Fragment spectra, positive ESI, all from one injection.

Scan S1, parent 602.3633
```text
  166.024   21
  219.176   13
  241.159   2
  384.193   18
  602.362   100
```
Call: [M+Na]+ of C34H49N3O5; a weak lead is Cn1c(=O)n(Cc2cc(C(C)(C)C)c(O)c(C(C)(C)C)c2)c(=O)n(Cc2cc(C(C)(C)C)c(O)c(C(C)(C)C)c2)c1=O or something close to it. tR 35.5 min.
Possible structures for C34H49N3O5 [M+Na]+ (probability): 0.46 Cn1c(=O)n(Cc2cc(C(C)(C)C)c(O)c(C(C)(C)C)c2)c(=O)n(Cc2cc(C(C)(C)C)c(O)c(C(C)(C)C)c2)c1=O | 0.54 none of these
Peaks: 166.024 = C4H5N3NaO3+ | 602.362 = C34H49N3NaO5+ precursor

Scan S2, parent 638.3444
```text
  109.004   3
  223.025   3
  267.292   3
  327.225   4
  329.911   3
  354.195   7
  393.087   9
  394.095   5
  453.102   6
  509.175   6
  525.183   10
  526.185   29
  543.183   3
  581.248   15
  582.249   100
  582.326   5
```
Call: Tentative composition C33H54NO7P2+. This ion alone may not settle the call. Some main peaks are unassigned, so the spectrum may be mixed. tR 37.0 min.

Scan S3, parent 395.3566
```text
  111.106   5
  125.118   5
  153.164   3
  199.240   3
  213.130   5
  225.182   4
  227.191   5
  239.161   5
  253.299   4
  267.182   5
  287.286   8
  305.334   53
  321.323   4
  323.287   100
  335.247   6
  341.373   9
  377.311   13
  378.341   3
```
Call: Ion formula C25H47O3+; adduct and structure open. This scan alone may not settle the call. Some main peaks are unassigned, so the spectrum may be mixed. tR 35.9 min.

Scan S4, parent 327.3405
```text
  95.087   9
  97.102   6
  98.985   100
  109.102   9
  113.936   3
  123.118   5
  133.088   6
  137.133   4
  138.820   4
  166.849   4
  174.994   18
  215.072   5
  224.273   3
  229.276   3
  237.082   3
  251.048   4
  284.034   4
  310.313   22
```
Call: Ion C20H43N2O+, likely [M+H]+ of C20H42N2O; structure open. tR 36.3 min.

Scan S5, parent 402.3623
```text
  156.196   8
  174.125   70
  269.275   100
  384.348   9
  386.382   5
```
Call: Ion C23H48NO4+, likely [M+H]+ of C23H47NO4; structure open. This scan alone may not settle the call. tR 35.4 min.
Peaks: 384.348 = C23H46NO3+ (H2O lost)

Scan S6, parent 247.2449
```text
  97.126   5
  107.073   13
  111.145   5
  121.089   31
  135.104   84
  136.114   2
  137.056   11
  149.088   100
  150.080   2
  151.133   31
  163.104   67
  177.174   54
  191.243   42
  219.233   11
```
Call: Ion formula C18H31+; adduct and structure open. This scan alone may not settle the call. Some main peaks are unassigned, so the spectrum may be mixed. tR 37.2 min.

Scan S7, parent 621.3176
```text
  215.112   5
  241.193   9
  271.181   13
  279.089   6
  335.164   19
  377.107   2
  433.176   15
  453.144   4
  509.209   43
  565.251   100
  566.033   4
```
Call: Ion C33H51O7P2+, likely [M+H]+ of C33H50O7P2; structure open. Class: Benzene and substituted derivatives. This scan alone may not settle the call. tR 37.0 min.
Possible structures for C33H50O7P2 [M+H]+ (probability): 0.29 CC(C)(C)c1ccc(OP2OCC3(CO2)COP(=O)(Oc2ccc(C(C)(C)C)cc2C(C)(C)C)OC3)c(C(C)(C)C)c1 | 0.03 CC(C)(C)c1ccc(OP2(=O)OCC3(CO2)COP(=O)(c2ccc(C(C)(C)C)cc2C(C)(C)C)OC3)c(C(C)(C)C)c1 (in silico) | 0.68 none of these
Peaks: 433.176 = C23H31O4P2+ | 565.251 = C29H43O7P2+ (C4H8 lost)

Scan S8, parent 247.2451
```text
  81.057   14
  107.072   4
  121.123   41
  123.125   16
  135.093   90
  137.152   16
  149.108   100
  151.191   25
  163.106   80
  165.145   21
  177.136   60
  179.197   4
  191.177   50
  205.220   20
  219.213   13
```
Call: Ion formula C18H31+; adduct and structure open. This scan alone may not settle the call. Some main peaks are unassigned, so the spectrum may be mixed. tR 36.1 min.

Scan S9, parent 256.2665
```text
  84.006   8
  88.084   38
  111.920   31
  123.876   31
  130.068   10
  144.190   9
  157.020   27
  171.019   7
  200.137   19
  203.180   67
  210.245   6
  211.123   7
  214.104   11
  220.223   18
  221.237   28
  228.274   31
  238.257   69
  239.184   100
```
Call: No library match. Formula: undetermined. Neutral losses: H2O to 238.257, CO to 228.274. tR 38.2 min.

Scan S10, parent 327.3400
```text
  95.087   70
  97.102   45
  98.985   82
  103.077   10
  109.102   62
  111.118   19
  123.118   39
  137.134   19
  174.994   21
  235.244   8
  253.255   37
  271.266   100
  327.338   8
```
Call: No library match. Formula: undetermined. Fragments with one fitting formula: 111.118 C8H15+, 97.102 C7H13+. tR 37.4 min.

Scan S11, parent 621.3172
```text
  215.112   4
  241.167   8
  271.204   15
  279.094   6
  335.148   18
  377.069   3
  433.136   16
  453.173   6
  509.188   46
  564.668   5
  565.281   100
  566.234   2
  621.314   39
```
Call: Ion formula C33H51O7P2+; adduct and structure open. This scan alone may not settle the call. tR 35.9 min.

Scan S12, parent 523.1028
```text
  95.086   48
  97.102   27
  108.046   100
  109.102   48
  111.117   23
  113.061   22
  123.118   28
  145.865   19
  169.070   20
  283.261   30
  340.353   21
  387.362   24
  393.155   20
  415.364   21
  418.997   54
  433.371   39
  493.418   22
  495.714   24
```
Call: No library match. Formula: undetermined. Fragments with one fitting formula: 111.117 C8H15+, 97.102 C7H13+. tR 37.5 min.

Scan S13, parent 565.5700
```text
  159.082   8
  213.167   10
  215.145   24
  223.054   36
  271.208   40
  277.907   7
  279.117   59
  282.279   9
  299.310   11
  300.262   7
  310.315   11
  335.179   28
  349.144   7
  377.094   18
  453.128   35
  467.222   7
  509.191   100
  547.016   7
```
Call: Tentative composition C36H73N2O2+. tR 36.0 min.

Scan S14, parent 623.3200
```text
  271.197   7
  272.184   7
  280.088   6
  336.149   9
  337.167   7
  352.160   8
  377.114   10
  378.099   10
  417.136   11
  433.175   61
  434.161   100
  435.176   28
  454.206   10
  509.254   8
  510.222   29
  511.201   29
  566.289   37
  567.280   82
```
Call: Ion C33H51O7P2+, likely [M+H]+ of C33H50O7P2; structure open. What was isolated is the M+2 isotope of that ion. tR 37.1 min.

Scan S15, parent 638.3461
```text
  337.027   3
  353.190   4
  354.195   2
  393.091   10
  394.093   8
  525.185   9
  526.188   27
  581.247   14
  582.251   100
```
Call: Tentative composition C33H54NO7P2+. This ion alone may not settle the call. Some main peaks are unassigned, so the spectrum may be mixed. tR 35.9 min.

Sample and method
Source: Mus musculus
MS platform: LTQ Orbitrap Velos
Preparation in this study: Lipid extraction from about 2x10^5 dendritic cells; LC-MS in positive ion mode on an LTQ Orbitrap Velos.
Treatment: West Nile virus wild type (WNV-NY)
Method: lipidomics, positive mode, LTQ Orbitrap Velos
Material: dendritic cells
Time: 12 h
Dataset: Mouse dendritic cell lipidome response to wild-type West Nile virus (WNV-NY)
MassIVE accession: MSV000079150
